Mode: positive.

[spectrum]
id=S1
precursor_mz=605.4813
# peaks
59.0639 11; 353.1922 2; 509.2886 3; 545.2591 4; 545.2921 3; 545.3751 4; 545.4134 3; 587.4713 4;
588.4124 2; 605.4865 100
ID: Neutral losses: H2O to 587.4713. Retention 2.1 min.

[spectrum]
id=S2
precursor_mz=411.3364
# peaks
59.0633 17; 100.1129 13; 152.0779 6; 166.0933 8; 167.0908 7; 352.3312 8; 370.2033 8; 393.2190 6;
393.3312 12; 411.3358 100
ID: Small ions: 100.1129 C6H14N+. Retention 2.0 min.

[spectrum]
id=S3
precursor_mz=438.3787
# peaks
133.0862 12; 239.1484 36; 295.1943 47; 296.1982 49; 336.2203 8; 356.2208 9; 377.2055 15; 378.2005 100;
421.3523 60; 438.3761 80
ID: Ion formula probably C23H52NO6+. A better scan would help confirm this. Retention 2.2 min.

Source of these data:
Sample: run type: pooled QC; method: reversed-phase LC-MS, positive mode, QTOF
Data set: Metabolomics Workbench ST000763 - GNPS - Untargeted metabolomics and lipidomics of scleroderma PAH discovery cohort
